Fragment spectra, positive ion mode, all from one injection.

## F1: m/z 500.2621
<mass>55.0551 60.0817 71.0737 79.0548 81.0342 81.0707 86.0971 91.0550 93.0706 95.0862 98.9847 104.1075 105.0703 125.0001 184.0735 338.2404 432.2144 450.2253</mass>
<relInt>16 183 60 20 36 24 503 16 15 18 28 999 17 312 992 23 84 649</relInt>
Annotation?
Tentatively the lipid LPC 13:1;O3 (C21H42NO10P, [M+H]+). (p = 0.54). CE 27.5.
Assigned peaks: 450.2253 C20H37NO8P+ (loss of CH6O2) | 184.0735 C5H15NO4P+ | 125.0001 C2H6O4P+ | 104.1075 C5H14NO+ | 86.0971 C5H12N+ | 60.0817 C3H10N+

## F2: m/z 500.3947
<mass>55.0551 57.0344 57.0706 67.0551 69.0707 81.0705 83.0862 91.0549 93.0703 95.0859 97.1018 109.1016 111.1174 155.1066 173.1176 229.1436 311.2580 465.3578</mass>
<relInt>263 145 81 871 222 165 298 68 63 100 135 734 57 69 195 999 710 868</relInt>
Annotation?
Likely formula C28H50O6 ([M+NH4]+, ion C28H54NO6+). (p = 0.96). CE 27.5.
Assigned peaks: 465.3578 C28H49O5+ (loss of H2O + NH3) | 229.1436 C12H21O4+ | 173.1176 C9H17O3+ | 155.1066 C9H15O2+ | 111.1174 C8H15+ | 109.1016 C8H13+ | 97.1018 C7H13+ | 95.0859 C7H11+ | 93.0703 C7H9+ | 91.0549 C7H7+ | 83.0862 C6H11+ | 81.0705 C6H9+ | 69.0707 C5H9+ | 67.0551 C5H7+ | 57.0706 C4H9+ | 57.0344 C3H5O+ | 55.0551 C4H7+

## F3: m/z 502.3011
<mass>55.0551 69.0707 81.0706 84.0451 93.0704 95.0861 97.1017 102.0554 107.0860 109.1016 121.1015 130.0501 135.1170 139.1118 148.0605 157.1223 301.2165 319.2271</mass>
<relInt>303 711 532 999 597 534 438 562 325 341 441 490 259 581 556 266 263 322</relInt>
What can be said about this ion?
Best ion formula, uncertain: C25H44NO9+. (p = 0.63). CE 27.5.
Assigned peaks: 319.2271 C20H31O3+ | 157.1223 C9H17O2+ | 148.0605 C5H10NO4+ | 139.1118 C9H15O+ | 135.1170 C10H15+ | 130.0501 C5H8NO3+ | 121.1015 C9H13+ | 109.1016 C8H13+ | 107.0860 C8H11+ | 102.0554 C4H8NO2+ | 97.1017 C7H13+ | 95.0861 C7H11+ | 93.0704 C7H9+ | 84.0451 C4H6NO+ | 81.0706 C6H9+ | 69.0707 C5H9+ | 55.0551 C4H7+

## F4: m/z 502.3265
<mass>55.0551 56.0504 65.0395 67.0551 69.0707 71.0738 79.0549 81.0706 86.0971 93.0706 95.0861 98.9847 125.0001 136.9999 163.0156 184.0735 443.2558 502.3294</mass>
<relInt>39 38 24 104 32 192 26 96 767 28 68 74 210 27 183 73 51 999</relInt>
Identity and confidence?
Ranked ion formulas (unconfirmed): C24H50NNaO6P+ (score 0.39, explains 76%). Low-mass fragments fit 95.0861 C7H11+, 86.0971 C5H12N+, 81.0706 C6H9+. CE 27.5.

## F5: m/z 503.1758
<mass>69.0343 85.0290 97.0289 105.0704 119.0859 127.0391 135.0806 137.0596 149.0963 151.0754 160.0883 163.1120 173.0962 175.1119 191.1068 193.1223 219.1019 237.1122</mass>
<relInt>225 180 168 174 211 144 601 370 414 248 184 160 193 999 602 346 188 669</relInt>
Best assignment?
Best ion formula, uncertain: C22H31O13+. (p = 0.77). CE 27.5.
Assigned peaks: 237.1122 C13H17O4+ | 219.1019 C13H15O3+ | 193.1223 C12H17O2+ | 191.1068 C12H15O2+ | 175.1119 C12H15O+ | 173.0962 C12H13O+ | 163.1120 C11H15O+ | 160.0883 C11H12O+• | 151.0754 C9H11O2+ | 149.0963 C10H13O+ | 137.0596 C8H9O2+ | 135.0806 C9H11O+ | 127.0391 C6H7O3+ | 119.0859 C9H11+ | 105.0704 C8H9+ | 97.0289 C5H5O2+ | 85.0290 C4H5O2+ | 69.0343 C4H5O+

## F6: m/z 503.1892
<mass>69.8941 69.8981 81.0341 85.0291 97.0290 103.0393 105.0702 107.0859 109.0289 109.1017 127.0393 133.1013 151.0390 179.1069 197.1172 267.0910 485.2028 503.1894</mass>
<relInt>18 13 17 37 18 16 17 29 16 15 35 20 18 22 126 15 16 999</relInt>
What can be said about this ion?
Best ion formula, uncertain: C24H32NaO10+. (p = 0.65). CE 27.5.
Assigned peaks: 503.1894 C24H32NaO10+ (precursor) | 197.1172 C11H17O3+ | 179.1069 C11H15O2+ | 151.0390 C8H7O3+ | 133.1013 C10H13+ | 127.0393 C6H7O3+ | 109.1017 C8H13+ | 109.0289 C6H5O2+ | 107.0859 C8H11+ | 105.0702 C8H9+ | 103.0393 C4H7O3+ | 97.0290 C5H5O2+ | 85.0291 C4H5O2+ | 81.0341 C5H5O+

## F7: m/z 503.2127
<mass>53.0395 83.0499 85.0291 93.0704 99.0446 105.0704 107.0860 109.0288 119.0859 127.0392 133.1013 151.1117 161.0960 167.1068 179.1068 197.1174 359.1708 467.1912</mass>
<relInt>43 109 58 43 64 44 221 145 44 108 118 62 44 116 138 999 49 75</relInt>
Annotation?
Likely formula C23H34O12 ([M+H]+, ion C23H35O12+). Likely class: Saccharolipids. (p = 0.85). CE 27.5.
Assigned peaks: 359.1708 C17H27O8+ | 197.1174 C11H17O3+ | 179.1068 C11H15O2+ | 167.1068 C10H15O2+ | 161.0960 C11H13O+ | 151.1117 C10H15O+ | 133.1013 C10H13+ | 127.0392 C6H7O3+ | 119.0859 C9H11+ | 109.0288 C6H5O2+ | 107.0860 C8H11+ | 105.0704 C8H9+ | 99.0446 C5H7O2+ | 93.0704 C7H9+ | 85.0291 C4H5O2+ | 83.0499 C5H7O+ | 53.0395 C4H5+

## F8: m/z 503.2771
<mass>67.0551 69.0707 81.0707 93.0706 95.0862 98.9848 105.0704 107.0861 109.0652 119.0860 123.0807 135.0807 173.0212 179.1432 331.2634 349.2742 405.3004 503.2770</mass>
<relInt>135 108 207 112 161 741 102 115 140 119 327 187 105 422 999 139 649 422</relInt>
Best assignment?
Best ion formula, uncertain: C25H44O8P+. (p = 0.56). CE 27.5.
Assigned peaks: 503.2770 C25H44O8P+ (precursor) | 405.3004 C25H41O4+ (loss of H3PO4) | 349.2742 C22H37O3+ | 331.2634 C22H35O2+ | 179.1432 C12H19O+ | 173.0212 C3H10O6P+ | 135.0807 C9H11O+ | 123.0807 C8H11O+ | 119.0860 C9H11+ | 109.0652 C7H9O+ | 107.0861 C8H11+ | 105.0704 C8H9+ | 98.9848 H4O4P+ | 95.0862 C7H11+ | 93.0706 C7H9+ | 81.0707 C6H9+ | 69.0707 C5H9+ | 67.0551 C5H7+

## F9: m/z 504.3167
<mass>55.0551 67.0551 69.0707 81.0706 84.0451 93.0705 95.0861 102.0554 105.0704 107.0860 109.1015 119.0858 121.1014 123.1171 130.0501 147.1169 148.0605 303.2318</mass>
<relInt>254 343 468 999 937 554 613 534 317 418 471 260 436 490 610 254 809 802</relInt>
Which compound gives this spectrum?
Best ion formula, uncertain: C25H46NO9+. (p = 0.63). CE 27.5.
Assigned peaks: 148.0605 C5H10NO4+ | 147.1169 C11H15+ | 130.0501 C5H8NO3+ | 123.1171 C9H15+ | 121.1014 C9H13+ | 119.0858 C9H11+ | 109.1015 C8H13+ | 107.0860 C8H11+ | 105.0704 C8H9+ | 102.0554 C4H8NO2+ | 95.0861 C7H11+ | 93.0705 C7H9+ | 84.0451 C4H6NO+ | 81.0706 C6H9+ | 69.0707 C5H9+ | 67.0551 C5H7+ | 55.0551 C4H7+

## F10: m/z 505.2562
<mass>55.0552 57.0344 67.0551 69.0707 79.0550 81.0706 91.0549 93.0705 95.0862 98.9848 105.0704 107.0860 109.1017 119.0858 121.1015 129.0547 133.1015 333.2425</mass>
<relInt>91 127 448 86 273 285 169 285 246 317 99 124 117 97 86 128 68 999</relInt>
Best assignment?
The ion is C24H42O9P+. (p = 0.99). CE 27.5.
Assigned peaks: 133.1015 C10H13+ | 129.0547 C6H9O3+ | 121.1015 C9H13+ | 119.0858 C9H11+ | 109.1017 C8H13+ | 107.0860 C8H11+ | 105.0704 C8H9+ | 98.9848 H4O4P+ | 95.0862 C7H11+ | 93.0705 C7H9+ | 91.0549 C7H7+ | 81.0706 C6H9+ | 79.0550 C6H7+ | 69.0707 C5H9+ | 67.0551 C5H7+ | 57.0344 C3H5O+ | 55.0552 C4H7+

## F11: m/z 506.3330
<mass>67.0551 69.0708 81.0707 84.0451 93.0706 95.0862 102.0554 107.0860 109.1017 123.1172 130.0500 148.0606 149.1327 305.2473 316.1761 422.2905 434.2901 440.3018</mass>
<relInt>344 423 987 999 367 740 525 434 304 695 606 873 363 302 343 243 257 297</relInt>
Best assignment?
Likely formula C25H47NO9 ([M+H]+, ion C25H48NO9+). (p = 0.78). CE 27.5.
Assigned peaks: 440.3018 C24H42NO6+ (loss of CH6O3) | 422.2905 C24H40NO5+ (loss of CH8O4) | 316.1761 C15H26NO6+ | 149.1327 C11H17+ | 148.0606 C5H10NO4+ | 130.0500 C5H8NO3+ | 123.1172 C9H15+ | 109.1017 C8H13+ | 107.0860 C8H11+ | 102.0554 C4H8NO2+ | 95.0862 C7H11+ | 93.0706 C7H9+ | 84.0451 C4H6NO+ | 81.0707 C6H9+ | 69.0708 C5H9+ | 67.0551 C5H7+

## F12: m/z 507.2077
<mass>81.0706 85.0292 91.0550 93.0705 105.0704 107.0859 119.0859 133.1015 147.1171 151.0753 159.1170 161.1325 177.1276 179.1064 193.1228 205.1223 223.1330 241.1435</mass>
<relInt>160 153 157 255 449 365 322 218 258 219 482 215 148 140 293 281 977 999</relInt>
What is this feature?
Best ion formula, uncertain: C22H35O13+. (p = 0.82). CE 27.5.
Assigned peaks: 241.1435 C13H21O4+ | 223.1330 C13H19O3+ | 205.1223 C13H17O2+ | 193.1228 C12H17O2+ | 179.1064 C11H15O2+ | 177.1276 C12H17O+ | 161.1325 C12H17+ | 159.1170 C12H15+ | 151.0753 C9H11O2+ | 147.1171 C11H15+ | 133.1015 C10H13+ | 119.0859 C9H11+ | 107.0859 C8H11+ | 105.0704 C8H9+ | 93.0705 C7H9+ | 91.0550 C7H7+ | 85.0292 C4H5O2+ | 81.0706 C6H9+

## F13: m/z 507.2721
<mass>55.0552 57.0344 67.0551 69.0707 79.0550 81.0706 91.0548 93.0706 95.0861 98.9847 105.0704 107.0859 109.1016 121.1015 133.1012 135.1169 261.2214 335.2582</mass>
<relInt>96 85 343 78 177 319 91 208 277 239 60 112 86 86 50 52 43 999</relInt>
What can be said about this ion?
Likely the lipid LPG 18:3 (C24H43O9P, [M+H]+). (p = 0.90). CE 27.5.
Assigned peaks: 335.2582 C21H35O3+ | 261.2214 C18H29O+ | 135.1169 C10H15+ | 133.1012 C10H13+ | 121.1015 C9H13+ | 109.1016 C8H13+ | 107.0859 C8H11+ | 105.0704 C8H9+ | 98.9847 H4O4P+ | 95.0861 C7H11+ | 93.0706 C7H9+ | 91.0548 C7H7+ | 81.0706 C6H9+ | 79.0550 C6H7+ | 69.0707 C5H9+ | 67.0551 C5H7+ | 57.0344 C3H5O+ | 55.0552 C4H7+

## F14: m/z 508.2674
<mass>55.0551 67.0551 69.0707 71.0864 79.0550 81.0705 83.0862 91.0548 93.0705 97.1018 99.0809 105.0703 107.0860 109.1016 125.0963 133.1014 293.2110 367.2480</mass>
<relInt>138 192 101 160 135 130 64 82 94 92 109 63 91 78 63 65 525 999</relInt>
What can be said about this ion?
Low-mass fragments fit 133.1014 C10H13+, 125.0963 C8H13O+, 109.1016 C8H13+, 107.0860 C8H11+, 105.0703 C8H9+, 99.0809 C6H11O+, 97.1018 C7H13+, 93.0705 C7H9+, 91.0548 C7H7+, 83.0862 C6H11+, 81.0705 C6H9+, 79.0550 C6H7+. CE 27.5.

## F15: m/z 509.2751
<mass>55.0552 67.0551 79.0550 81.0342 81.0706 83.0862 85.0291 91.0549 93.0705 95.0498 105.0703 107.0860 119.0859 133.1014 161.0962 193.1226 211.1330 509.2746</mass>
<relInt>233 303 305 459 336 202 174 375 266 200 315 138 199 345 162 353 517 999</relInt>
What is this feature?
Best ion formula, uncertain: C27H41O9+. (p = 0.79). CE 27.5.
Assigned peaks: 509.2746 C27H41O9+ (precursor) | 211.1330 C12H19O3+ | 193.1226 C12H17O2+ | 161.0962 C11H13O+ | 133.1014 C10H13+ | 119.0859 C9H11+ | 107.0860 C8H11+ | 105.0703 C8H9+ | 95.0498 C6H7O+ | 93.0705 C7H9+ | 91.0549 C7H7+ | 85.0291 C4H5O2+ | 83.0862 C6H11+ | 81.0706 C6H9+ | 81.0342 C5H5O+ | 79.0550 C6H7+ | 67.0551 C5H7+ | 55.0552 C4H7+

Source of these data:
Study organism: Canna indica
Acquired on: Q Exactive
Study: Reference metabolome of Canna indica, several tissues, redundant spectra removed
